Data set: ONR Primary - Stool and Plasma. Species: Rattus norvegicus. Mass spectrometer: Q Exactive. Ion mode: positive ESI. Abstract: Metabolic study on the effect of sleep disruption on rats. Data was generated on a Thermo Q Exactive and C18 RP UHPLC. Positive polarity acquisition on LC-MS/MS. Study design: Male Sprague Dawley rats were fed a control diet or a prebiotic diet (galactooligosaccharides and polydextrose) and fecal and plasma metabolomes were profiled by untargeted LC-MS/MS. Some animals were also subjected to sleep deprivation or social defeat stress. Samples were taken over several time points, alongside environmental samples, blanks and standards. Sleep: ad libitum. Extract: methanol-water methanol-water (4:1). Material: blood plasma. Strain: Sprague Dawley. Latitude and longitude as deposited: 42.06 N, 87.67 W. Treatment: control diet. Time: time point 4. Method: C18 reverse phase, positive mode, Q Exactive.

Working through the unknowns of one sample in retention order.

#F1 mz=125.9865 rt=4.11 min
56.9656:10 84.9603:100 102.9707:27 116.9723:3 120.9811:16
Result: Reads as calcium adduct ion (CaC3H4NO2+).

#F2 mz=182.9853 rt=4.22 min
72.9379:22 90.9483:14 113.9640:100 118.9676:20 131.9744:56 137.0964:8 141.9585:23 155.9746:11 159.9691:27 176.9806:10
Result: Reads as inorganic or metal-containing ion.

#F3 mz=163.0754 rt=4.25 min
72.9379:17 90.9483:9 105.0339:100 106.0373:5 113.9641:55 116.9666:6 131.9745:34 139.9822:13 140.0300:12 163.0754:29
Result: Composition C10H11O2+; not identified further.

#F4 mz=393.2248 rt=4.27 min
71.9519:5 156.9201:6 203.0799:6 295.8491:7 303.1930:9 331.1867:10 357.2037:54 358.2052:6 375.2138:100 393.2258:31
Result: [M+Na]+ of C20H34O6; best candidate, uncertain: TXB2, CCCCCC(O)C=CC1OC(O)CC(O)C1CC=CCCCC(=O)O. Likely class: Fatty Acyls.
Peak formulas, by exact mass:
  m/z 303.1930 C17H28NaO3+ (loss of C3H6O3)
  m/z 375.2138 C20H32NaO5+ (loss of H2O)
  m/z 393.2258 precursor
Chance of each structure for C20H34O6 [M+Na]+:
  TXB2, CCCCCC(O)C=CC1OC(O)CC(O)C1CC=CCCCC(=O)O (52%)
  6-keto-PGF1a, CCCCCC(O)C=CC1C(O)CC(O)C1CC(=O)CCCCC(=O)O (8%)
  something else (40%)

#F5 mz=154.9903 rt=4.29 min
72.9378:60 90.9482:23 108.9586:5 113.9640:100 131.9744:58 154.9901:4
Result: Reads as inorganic or metal-containing ion.

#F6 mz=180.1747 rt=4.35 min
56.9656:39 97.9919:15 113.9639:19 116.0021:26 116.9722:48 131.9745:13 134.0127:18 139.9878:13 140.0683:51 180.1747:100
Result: Composition C12H22N+; not identified further. This scan alone may not settle the call. Much of the strong signal is not assigned to this ion.

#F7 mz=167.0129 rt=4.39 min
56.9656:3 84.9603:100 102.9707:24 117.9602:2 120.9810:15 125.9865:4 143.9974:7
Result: Reads as inorganic or metal-containing ion.

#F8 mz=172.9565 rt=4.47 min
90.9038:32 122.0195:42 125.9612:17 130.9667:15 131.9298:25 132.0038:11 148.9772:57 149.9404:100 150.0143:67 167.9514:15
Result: Reads as inorganic or metal-containing ion.

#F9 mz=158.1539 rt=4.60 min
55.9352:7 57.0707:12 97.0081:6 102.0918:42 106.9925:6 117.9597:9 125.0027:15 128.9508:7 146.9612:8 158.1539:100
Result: Ion C9H20NO+, likely [M+H]+ of C9H19NO; structure open.

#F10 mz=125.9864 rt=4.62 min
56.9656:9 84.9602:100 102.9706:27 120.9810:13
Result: Reads as calcium adduct ion (CaC3H4NO2+).

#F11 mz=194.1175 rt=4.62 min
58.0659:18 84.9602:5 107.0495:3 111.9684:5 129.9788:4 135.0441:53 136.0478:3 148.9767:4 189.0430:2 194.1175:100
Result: Composition C11H16NO2+; not identified further. This scan alone may not settle the call.
Peak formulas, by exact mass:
  m/z 58.0659 C3H8N+ (loss of C8H8O2)
  m/z 107.0495 C7H7O+ (loss of C4H9NO)
  m/z 135.0441 C8H7O2+ (loss of C3H9N)
  m/z 194.1175 precursor
Chance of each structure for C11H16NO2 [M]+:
  (4-carboxyphenyl)methyl-trimethylazanium, C[N+](C)(C)Cc1ccc(C(=O)O)cc1 (47%)
  something else (53%)

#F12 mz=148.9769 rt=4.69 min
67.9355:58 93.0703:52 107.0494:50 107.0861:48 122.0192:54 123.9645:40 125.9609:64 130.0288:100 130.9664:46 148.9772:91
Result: Neutral losses: H2O to 130.9664. No formula scored well. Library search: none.

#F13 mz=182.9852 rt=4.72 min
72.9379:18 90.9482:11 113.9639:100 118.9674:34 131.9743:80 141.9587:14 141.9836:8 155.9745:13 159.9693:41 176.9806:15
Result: Reads as inorganic or metal-containing ion.

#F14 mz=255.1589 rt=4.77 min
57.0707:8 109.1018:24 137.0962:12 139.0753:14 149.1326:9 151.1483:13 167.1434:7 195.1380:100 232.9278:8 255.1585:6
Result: Ion C14H23O4+, likely [M+H]+ of C14H22O4; structure open.
Peak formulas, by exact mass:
  m/z 57.0707 C4H9+ (loss of C10H14O4)
  m/z 109.1018 C8H13+ (loss of C6H10O4)
  m/z 137.0962 C9H13O+ (loss of C5H10O3)
  m/z 139.0753 C8H11O2+ (loss of C6H12O2)
  m/z 149.1326 C11H17+ (loss of C3H6O4)
  m/z 151.1483 C11H19+ (loss of C3H4O4)
  m/z 167.1434 C11H19O+ (loss of C3H4O3)
  m/z 195.1380 C12H19O2+ (loss of C2H4O2)
  m/z 255.1585 precursor

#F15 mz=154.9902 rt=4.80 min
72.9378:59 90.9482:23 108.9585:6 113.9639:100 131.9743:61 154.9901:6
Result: Reads as inorganic or metal-containing ion.

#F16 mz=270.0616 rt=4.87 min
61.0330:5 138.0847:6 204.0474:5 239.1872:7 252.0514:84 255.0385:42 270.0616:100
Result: Ion formula probably C12H16NO2S2+.
Peak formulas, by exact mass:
  m/z 204.0474 C11H10NOS+ (loss of CH6OS)
  m/z 252.0514 C12H14NOS2+ (loss of H2O)
  m/z 255.0385 C11H13NO2S2+•
  m/z 270.0616 precursor

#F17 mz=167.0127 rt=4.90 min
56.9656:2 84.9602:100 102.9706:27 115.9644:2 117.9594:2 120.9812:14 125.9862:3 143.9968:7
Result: Reads as inorganic or metal-containing ion.

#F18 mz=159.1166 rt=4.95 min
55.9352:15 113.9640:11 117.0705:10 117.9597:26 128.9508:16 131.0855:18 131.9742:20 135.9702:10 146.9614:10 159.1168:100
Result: Composition C12H15+; not identified further. This scan alone may not settle the call.

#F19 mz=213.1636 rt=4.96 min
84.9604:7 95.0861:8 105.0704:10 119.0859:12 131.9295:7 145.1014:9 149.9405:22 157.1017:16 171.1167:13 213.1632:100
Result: Ion formula probably C16H21+.
Peak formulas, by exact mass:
  m/z 95.0861 C7H11+ (loss of C9H10)
  m/z 105.0704 C8H9+ (loss of C8H12)
  m/z 119.0859 C9H11+ (loss of C7H10)
  m/z 145.1014 C11H13+ (loss of C5H8)
  m/z 157.1017 C12H13+ (loss of C4H8)
  m/z 171.1167 C13H15+ (loss of C3H6)
  m/z 213.1632 precursor

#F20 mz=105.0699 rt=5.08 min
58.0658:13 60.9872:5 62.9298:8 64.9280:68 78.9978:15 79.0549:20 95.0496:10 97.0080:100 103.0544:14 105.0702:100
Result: Composition C8H9+; not identified further. Much of the strong signal is not assigned to this ion.

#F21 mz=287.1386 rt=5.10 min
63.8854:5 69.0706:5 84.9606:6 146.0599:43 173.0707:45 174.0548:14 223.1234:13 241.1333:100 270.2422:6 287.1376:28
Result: [M+H]+ of C16H18N2O3; a weak lead is 3-methyl-2-(quinoline-2-carbonylamino)pentanoic acid, CCC(C)C(NC(=O)c1ccc2ccccc2n1)C(=O)O or something close to it.
Peak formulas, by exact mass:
  m/z 69.0706 C5H9+
  m/z 146.0599 C9H8NO+ (loss of C7H11NO2)
  m/z 173.0707 C10H9N2O+ (loss of C6H10O2)
  m/z 174.0548 C10H8NO2+ (loss of C6H11NO)
  m/z 223.1234 C15H15N2+ (loss of CH2O2 + H2O)
  m/z 241.1333 C15H17N2O+ (loss of CH2O2)
  m/z 287.1376 precursor
Chance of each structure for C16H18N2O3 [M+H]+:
  3-methyl-2-(quinoline-2-carbonylamino)pentanoic acid, CCC(C)C(NC(=O)c1ccc2ccccc2n1)C(=O)O (23%)
  something else (77%)

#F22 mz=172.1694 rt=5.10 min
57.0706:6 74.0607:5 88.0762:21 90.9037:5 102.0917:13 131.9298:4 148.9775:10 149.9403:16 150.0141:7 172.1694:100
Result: Ion C10H22NO+, likely [M+H]+ of C10H21NO; structure open.

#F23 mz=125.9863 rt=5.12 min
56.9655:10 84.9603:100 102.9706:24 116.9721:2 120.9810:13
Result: Reads as calcium adduct ion (CaC3H4NO2+).

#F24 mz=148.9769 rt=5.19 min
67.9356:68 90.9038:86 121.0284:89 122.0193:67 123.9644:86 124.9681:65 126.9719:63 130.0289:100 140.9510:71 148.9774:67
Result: Reads as inorganic or metal-containing ion.

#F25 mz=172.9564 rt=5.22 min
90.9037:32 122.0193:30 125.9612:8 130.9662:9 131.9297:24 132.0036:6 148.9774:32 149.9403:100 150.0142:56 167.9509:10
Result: Reads as inorganic or metal-containing ion.

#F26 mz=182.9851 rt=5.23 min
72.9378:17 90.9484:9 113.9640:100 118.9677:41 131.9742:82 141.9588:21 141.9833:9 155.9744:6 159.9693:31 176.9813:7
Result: Reads as inorganic or metal-containing ion.

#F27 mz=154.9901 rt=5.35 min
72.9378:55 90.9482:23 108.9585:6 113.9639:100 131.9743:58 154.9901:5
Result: Reads as inorganic or metal-containing ion.

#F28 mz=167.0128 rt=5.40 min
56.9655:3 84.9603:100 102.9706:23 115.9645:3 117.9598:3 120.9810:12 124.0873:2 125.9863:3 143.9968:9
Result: Reads as inorganic or metal-containing ion.

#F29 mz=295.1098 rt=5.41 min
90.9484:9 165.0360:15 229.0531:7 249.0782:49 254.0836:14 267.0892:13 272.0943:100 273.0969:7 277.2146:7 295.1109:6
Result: Reads as iron adduct ion (FeC13H23N2O2+).

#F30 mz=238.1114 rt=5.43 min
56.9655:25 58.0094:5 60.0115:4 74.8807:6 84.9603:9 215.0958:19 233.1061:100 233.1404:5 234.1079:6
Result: Reads as calcium adduct ion (CaC11H20NO2+).

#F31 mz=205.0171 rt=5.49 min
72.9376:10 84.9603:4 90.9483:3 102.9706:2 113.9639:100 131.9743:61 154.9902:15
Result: Reads as inorganic or metal-containing ion.

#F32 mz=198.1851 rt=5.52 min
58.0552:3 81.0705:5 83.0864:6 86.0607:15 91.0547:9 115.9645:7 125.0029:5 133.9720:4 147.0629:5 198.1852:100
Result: [M+H]+ of C12H23NO; best candidate, uncertain: N-Octyl-2-pyrrolidone, CCCCCCCCN1CCCC1=O.
Peak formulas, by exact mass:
  m/z 81.0705 C6H9+ (loss of C6H15NO)
  m/z 83.0864 C6H11+ (loss of C6H13NO)
  m/z 86.0607 C4H8NO+ (loss of C8H16)
  m/z 91.0547 C7H7+ (loss of C5H17NO)
  m/z 198.1852 precursor
Chance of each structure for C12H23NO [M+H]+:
  N-Octyl-2-pyrrolidone, CCCCCCCCN1CCCC1=O (64%)
  N-octylbut-2-enamide, CC=CC(=O)NCCCCCCCC (4%)
  something else (32%)

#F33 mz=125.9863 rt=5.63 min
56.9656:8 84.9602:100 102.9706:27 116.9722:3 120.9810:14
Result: Reads as calcium adduct ion (CaC3H4NO2+).

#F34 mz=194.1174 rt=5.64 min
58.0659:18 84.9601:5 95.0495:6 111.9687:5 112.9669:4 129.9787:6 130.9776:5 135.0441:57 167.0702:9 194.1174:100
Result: Composition C11H16NO2+; not identified further. This scan alone may not settle the call.
Peak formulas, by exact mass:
  m/z 58.0659 C3H8N+ (loss of C8H8O2)
  m/z 95.0495 C6H7O+ (loss of C5H9NO)
  m/z 135.0441 C8H7O2+ (loss of C3H9N)
  m/z 194.1174 precursor
Chance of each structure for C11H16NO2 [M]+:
  (4-carboxyphenyl)methyl-trimethylazanium, C[N+](C)(C)Cc1ccc(C(=O)O)cc1 (47%)
  something else (53%)
